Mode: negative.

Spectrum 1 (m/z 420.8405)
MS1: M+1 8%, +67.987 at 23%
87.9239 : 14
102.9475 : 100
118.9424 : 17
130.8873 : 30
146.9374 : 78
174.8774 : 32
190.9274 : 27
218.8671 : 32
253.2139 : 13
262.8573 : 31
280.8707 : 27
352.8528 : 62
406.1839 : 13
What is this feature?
Likely inorganic or metal-containing ion. tR 2.8 min. CE 40.

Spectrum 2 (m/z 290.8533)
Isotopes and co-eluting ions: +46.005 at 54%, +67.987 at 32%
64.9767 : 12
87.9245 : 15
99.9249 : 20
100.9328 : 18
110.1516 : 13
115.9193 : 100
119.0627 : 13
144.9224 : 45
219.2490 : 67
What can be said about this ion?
Likely inorganic or metal-containing ion. tR 2.8 min. CE 40.

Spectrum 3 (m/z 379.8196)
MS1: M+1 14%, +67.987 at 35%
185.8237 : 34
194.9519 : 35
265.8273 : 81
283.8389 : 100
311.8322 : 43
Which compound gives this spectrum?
Likely inorganic or metal-containing ion. tR 2.8 min. CE 40.

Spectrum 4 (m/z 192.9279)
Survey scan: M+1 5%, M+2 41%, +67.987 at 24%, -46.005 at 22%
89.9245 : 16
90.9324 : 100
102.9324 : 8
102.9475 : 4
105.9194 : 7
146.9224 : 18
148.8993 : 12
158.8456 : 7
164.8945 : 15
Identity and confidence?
Likely inorganic or metal-containing ion. tR 2.8 min. CE 40.

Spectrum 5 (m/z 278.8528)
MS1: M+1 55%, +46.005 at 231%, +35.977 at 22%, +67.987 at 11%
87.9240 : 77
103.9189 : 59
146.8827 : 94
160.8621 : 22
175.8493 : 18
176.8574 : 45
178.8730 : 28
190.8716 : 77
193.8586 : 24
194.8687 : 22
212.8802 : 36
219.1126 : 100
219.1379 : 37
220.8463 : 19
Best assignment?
Likely inorganic or metal-containing ion. tR 2.8 min. CE 40.

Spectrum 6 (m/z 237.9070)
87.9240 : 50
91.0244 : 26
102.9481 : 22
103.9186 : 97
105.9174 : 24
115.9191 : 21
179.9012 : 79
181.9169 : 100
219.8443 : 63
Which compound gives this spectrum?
Likely inorganic or metal-containing ion. The spectrum may be mixed. tR 2.8 min. CE 40.

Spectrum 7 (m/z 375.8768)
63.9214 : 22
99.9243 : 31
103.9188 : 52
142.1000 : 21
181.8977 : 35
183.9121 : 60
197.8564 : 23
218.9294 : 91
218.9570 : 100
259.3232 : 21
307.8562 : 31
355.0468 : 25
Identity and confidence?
Likely inorganic or metal-containing ion. The spectrum may be mixed. tR 2.8 min. CE 40.

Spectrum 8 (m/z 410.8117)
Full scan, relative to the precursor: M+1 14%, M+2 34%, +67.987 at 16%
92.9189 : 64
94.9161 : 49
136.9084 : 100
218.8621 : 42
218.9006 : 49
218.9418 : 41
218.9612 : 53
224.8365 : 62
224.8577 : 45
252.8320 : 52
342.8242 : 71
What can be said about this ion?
Likely inorganic or metal-containing ion. This scan alone may not settle the call. tR 2.8 min. CE 40.

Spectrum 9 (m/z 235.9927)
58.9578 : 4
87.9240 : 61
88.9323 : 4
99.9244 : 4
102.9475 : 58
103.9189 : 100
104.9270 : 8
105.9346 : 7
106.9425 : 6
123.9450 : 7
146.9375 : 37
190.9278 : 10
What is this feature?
Likely inorganic or metal-containing ion. The spectrum may be mixed. tR 2.8 min. CE 40.

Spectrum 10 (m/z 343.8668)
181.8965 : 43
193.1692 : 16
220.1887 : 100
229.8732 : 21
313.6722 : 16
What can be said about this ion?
Likely inorganic or metal-containing ion. This scan alone may not settle the call. The spectrum may be mixed. tR 2.8 min. CE 40.

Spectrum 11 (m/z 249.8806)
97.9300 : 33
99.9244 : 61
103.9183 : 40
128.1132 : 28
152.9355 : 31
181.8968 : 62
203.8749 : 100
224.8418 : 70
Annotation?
Likely inorganic or metal-containing ion. The spectrum may be mixed. tR 2.8 min. CE 40.

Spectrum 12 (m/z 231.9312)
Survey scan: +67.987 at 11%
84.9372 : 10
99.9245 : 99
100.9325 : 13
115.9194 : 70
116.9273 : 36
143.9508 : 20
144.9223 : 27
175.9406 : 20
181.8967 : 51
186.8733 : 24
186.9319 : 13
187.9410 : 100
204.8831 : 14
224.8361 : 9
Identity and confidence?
Likely inorganic or metal-containing ion. tR 2.8 min. CE 40.

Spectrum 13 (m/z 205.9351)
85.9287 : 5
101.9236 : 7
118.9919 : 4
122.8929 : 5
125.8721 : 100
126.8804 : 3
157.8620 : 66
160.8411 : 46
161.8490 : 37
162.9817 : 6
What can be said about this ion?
Likely inorganic or metal-containing ion. The spectrum may be mixed. tR 2.8 min. CE 40.

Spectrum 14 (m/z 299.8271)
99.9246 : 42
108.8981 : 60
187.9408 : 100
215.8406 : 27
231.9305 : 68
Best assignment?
Likely inorganic or metal-containing ion. The spectrum may be mixed. tR 2.8 min. CE 40.

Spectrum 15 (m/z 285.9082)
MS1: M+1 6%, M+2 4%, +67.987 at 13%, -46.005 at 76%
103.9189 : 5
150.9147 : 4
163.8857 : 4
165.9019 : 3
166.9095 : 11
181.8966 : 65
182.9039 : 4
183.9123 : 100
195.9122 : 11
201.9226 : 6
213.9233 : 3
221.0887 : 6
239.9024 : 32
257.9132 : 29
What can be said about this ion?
Likely inorganic or metal-containing ion. tR 2.9 min. CE 40.

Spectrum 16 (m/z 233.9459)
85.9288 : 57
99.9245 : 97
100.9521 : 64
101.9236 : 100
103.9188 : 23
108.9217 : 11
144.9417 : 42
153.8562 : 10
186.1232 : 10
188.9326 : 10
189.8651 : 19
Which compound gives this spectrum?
Likely inorganic or metal-containing ion. The spectrum may be mixed. tR 2.9 min. CE 40.

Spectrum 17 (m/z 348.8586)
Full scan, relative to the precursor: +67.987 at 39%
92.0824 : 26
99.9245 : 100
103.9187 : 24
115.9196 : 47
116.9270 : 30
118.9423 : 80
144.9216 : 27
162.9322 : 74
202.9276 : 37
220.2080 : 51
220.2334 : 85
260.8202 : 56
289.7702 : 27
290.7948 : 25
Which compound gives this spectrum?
Likely inorganic or metal-containing ion. tR 2.9 min. CE 40.

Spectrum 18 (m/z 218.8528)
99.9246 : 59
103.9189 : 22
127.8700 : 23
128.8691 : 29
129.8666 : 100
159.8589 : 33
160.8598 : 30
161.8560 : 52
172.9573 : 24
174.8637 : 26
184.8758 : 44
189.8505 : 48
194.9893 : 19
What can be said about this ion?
Likely inorganic or metal-containing ion. The spectrum may be mixed. tR 2.9 min. CE 40.

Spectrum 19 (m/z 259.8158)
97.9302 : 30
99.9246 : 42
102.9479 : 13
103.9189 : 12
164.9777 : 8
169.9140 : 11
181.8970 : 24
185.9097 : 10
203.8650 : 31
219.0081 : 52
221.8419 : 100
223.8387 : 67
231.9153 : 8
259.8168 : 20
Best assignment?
Likely inorganic or metal-containing ion. The spectrum may be mixed. tR 2.9 min. CE 40.

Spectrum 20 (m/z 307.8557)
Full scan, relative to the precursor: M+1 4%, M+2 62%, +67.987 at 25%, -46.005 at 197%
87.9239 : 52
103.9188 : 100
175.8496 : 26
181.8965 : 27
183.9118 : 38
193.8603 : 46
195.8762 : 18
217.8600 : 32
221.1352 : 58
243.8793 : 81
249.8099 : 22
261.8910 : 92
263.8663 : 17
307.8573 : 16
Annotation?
Likely inorganic or metal-containing ion. tR 2.9 min. CE 40.

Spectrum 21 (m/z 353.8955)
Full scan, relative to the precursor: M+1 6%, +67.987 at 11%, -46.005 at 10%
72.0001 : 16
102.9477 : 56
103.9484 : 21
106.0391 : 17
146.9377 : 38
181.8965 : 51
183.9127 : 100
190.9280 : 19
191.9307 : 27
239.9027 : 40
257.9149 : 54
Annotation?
Likely inorganic or metal-containing ion. tR 2.9 min. CE 40.

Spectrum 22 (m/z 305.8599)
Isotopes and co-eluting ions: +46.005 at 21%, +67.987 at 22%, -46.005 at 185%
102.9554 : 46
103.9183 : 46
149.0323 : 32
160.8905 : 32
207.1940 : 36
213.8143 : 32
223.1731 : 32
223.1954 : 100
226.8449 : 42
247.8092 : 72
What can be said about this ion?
Likely inorganic or metal-containing ion. This scan alone may not settle the call. tR 2.9 min. CE 40.

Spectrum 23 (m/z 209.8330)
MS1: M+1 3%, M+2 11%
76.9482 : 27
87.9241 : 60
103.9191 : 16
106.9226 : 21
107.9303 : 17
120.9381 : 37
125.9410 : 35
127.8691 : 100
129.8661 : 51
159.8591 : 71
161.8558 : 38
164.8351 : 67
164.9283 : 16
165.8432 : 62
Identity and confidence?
Likely inorganic or metal-containing ion. tR 2.9 min. CE 40.

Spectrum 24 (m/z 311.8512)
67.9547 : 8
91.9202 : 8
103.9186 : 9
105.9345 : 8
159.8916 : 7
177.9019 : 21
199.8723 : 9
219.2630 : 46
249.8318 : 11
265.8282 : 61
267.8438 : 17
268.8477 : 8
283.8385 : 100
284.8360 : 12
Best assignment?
Likely inorganic or metal-containing ion. The spectrum may be mixed. tR 2.9 min. CE 40.

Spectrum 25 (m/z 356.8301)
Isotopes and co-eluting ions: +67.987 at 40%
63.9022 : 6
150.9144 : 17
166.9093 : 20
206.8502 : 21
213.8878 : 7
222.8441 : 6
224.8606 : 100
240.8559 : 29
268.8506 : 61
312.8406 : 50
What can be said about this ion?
Likely inorganic or metal-containing ion. tR 2.9 min. CE 40.

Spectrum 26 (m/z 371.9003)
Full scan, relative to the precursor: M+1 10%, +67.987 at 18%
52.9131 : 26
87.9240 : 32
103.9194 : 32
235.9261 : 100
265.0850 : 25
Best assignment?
Likely inorganic or metal-containing ion. tR 2.9 min. CE 40.

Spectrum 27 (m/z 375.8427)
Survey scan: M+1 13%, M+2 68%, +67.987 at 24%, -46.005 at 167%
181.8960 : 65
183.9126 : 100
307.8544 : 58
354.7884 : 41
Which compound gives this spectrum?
Likely inorganic or metal-containing ion. tR 2.9 min. CE 40.

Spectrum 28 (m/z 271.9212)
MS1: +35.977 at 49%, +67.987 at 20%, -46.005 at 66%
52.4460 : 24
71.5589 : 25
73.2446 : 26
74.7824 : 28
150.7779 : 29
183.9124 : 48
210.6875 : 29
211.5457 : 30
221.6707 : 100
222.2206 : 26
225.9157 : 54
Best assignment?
Likely inorganic or metal-containing ion. This scan alone may not settle the call. tR 2.9 min. CE 40.

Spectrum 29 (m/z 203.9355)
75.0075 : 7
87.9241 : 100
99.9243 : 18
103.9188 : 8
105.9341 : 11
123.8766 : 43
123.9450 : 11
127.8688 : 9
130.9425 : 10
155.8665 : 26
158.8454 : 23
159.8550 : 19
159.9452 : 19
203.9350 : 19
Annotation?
Likely inorganic or metal-containing ion. The spectrum may be mixed. tR 2.9 min. CE 40.

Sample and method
Sample origin: Edwardsiella tarda
Mass spectrometer: Agilent 6470A
Time: 5 h
Strain: ATCC 15947
Medium: M9 minimal medium
Treatment: exogenous L-arginine
Material: Bacterial cells
Sample metadata: sample source: Wild-type
Data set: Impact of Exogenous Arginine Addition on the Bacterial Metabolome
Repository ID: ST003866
